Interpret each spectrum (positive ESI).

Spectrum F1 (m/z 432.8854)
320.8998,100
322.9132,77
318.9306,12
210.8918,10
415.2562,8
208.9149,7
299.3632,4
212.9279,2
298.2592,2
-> Likely inorganic or metal-containing ion. This scan alone may not settle the call. Estimated probability 0.78. RT = 30.7 min

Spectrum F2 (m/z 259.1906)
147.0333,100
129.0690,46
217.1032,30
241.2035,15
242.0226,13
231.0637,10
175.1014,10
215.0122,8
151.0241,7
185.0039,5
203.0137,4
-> Best ion formula, uncertain: C14H27O4+. Another ion of the same compound would help confirm this. Some main peaks are unassigned, so the spectrum may be mixed. RT = 30.8 min

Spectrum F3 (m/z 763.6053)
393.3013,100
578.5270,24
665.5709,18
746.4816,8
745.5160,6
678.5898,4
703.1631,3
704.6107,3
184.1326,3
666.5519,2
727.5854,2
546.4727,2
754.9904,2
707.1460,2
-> Best ion formula, uncertain: C44H84NaO8+. Another ion of the same compound would help confirm this. Estimated probability 0.66. RT = 30.9 min.
Fragment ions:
- 393.3013 C24H41O4+

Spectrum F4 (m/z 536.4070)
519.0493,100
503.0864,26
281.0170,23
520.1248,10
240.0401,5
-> Ion formula C28H59NO6P+; adduct and structure open. This scan alone may not settle the call. RT = 30.9 min

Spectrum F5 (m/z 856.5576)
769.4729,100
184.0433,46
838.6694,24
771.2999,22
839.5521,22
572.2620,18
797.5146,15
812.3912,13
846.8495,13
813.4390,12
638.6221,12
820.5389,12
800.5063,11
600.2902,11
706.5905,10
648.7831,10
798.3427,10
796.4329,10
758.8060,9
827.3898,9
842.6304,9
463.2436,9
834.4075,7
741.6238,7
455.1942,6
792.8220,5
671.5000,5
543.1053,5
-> Best ion formula, uncertain: C49H78NO11+. Estimated probability 0.56. RT = 31.1 min.
Fragment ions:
- 463.2436 C36H31+
- 572.2620 C31H40O10+•
- 600.2902 C33H44O10+•
- 769.4729 C44H67NO10+•
- 820.5389 C49H74NO9+
- 839.5521 C49H77NO10+•

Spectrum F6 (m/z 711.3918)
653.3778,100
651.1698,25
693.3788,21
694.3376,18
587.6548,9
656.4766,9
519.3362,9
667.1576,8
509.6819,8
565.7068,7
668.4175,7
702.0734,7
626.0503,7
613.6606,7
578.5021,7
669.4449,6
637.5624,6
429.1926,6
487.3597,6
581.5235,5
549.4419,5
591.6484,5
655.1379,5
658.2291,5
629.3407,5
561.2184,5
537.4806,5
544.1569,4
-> Losses from the precursor: H2O to 693.3788. No confident formula. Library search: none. RT = 31.4 min

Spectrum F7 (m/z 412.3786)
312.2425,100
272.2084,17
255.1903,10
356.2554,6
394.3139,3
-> Ion formula C25H50NO3+; adduct and structure open. This scan alone may not settle the call. Some main peaks are unassigned, so the spectrum may be mixed. RT = 31.6 min

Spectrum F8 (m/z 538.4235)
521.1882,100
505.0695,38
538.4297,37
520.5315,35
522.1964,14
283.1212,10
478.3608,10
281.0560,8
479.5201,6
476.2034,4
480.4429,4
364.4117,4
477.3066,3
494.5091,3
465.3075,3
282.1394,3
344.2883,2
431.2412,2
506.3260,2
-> Ion formula C28H61NO6P+; adduct and structure open. This scan alone may not settle the call. Some main peaks are unassigned, so the spectrum may be mixed. RT = 32.1 min

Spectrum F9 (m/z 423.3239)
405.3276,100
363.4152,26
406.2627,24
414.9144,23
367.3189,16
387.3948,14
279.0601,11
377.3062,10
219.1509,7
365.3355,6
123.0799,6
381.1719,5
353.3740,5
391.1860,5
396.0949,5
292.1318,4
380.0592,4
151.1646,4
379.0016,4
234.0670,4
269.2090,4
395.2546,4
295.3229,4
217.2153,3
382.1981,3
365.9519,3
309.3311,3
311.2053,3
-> Ion formula C27H44NaO2+; adduct and structure open. Another ion of the same compound would help confirm this. RT = 32.2 min

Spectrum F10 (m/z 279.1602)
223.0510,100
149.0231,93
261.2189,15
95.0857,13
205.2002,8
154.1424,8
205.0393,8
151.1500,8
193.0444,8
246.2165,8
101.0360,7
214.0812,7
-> Ion formula C16H23O4+; adduct and structure open. This scan alone may not settle the call. RT = 33.0 min

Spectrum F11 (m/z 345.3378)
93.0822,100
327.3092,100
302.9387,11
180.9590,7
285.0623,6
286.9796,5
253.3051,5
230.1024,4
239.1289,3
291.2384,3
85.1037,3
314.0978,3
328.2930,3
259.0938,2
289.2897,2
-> Best ion formula, uncertain: C21H45O3+. This scan alone may not settle the call. Some main peaks are unassigned, so the spectrum may be mixed. RT = 33.1 min

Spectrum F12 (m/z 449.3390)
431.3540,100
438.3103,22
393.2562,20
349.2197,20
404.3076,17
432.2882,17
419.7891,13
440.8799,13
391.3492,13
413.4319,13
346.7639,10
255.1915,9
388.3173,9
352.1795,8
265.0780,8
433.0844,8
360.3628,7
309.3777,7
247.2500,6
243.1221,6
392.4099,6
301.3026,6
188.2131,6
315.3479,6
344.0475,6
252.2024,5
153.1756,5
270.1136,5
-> Best ion formula, uncertain: C26H45N2O4+. This scan alone may not settle the call. RT = 33.1 min

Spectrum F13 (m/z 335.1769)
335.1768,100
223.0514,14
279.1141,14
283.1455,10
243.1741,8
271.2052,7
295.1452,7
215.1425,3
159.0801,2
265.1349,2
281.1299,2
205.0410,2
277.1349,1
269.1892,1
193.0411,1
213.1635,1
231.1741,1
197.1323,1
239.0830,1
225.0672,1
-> Losses from the precursor: C4H8 to 279.1141. Ranked ion formulas (unconfirmed): C20H28ClO2+ 0.38. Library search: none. RT = 33.4 min

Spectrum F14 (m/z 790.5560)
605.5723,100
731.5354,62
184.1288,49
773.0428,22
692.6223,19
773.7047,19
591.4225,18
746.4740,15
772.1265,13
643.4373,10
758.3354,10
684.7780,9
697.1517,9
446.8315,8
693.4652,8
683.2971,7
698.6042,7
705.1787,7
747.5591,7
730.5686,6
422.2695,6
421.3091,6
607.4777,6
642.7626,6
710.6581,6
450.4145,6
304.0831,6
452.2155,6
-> Best ion formula, uncertain: C42H81NO10P+. This scan alone may not settle the call. RT = 33.7 min

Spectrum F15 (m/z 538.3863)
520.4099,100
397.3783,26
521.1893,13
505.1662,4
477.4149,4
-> Ion formula C27H57NO7P+; adduct and structure open. This scan alone may not settle the call. Some main peaks are unassigned, so the spectrum may be mixed. RT = 34.6 min

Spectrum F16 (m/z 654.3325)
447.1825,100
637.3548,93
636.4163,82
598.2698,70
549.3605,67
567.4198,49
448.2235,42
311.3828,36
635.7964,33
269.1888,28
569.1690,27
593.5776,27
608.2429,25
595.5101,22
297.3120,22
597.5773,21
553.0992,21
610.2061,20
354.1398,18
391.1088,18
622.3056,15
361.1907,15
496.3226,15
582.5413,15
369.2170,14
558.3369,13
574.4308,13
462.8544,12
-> Losses from the precursor: CH4O to 622.3056, C4H8 to 598.2698. No confident formula. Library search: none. RT = 35.0 min

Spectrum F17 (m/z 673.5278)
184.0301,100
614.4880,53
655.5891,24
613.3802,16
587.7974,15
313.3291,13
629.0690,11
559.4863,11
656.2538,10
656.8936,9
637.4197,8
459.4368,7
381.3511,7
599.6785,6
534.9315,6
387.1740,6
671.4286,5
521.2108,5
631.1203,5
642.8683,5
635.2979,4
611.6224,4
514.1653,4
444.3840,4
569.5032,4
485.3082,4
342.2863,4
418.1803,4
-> Best ion formula, uncertain: C37H74N2O6P+. Estimated probability 0.53. RT = 35.2 min.
Fragment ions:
- 559.4863 C33H68O4P+
- 614.4880 C35H69NO5P+

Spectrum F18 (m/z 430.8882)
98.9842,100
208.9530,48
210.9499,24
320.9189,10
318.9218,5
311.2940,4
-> Likely inorganic or metal-containing ion. Estimated probability 0.80. RT = 35.4 min

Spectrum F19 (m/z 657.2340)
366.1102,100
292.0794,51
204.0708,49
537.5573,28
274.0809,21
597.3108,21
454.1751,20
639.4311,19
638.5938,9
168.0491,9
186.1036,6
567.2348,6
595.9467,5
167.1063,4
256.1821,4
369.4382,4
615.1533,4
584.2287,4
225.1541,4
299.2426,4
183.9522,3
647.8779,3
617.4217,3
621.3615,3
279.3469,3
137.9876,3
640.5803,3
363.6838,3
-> [M+H-H2O]+ of C25H42N2O19: 3'-SLN, CC(=O)NC1C(O)OC(CO)C(OC2OC(CO)C(O)C(OC3(C(=O)O)CC(O)C(NC(C)=O)C(C(O)C(O)CO)O3)C2O)C1O, or an isomer much like it. This scan alone may not settle the call. Estimated probability 0.93. RT = 35.5 min.
Fragment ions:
- 167.1063 C10H15O2+
- 292.0794 C11H16O9+•
- 454.1751 C14H32NO15+
Chance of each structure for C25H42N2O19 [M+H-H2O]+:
- 9% Adgggg, CC(=O)NC1C(O)CC(OC2C(O)C(CO)OC(OC3C(O)C(CO)OC(O)C3NC(C)=O)C2O)(C(=O)O)OC1C(O)C(O)CO
- 8% beta-Galp-(1->3)-[beta-Neup5Ac-(2->6)]-GalpNAc, CC(=O)NC1C(O)CC(OCC2OC(O)C(NC(C)=O)C(OC3OC(CO)C(O)C(O)C3O)C2O)(C(=O)O)OC1C(O)C(O)CO
- 7% 3'-SLN, CC(=O)NC1C(O)OC(CO)C(OC2OC(CO)C(O)C(OC3(C(=O)O)CC(O)C(NC(C)=O)C(C(O)C(O)CO)O3)C2O)C1O
- 7% CC(=O)NC1C(O)OC(COC2(C(=O)O)CC(O)C(NC(C)=O)C(C(O)C(O)CO)O2)C(OC2OC(CO)C(O)C(O)C2O)C1O
- 69% none of these

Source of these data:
Source: Homo sapiens
Acquired on: LTQ Orbitrap Velos
Sample metadata: strain: Calu-3; treatment: pandemic H1N1 influenza virus (Cal04); extract: MPLEx chloroform/methanol, organic phase (lipids); material: cultured lung cells, lipid extract; method: lipidomics LC-MS/MS, positive mode, C18 column, LTQ Orbitrap Velos; time: 0 h
Data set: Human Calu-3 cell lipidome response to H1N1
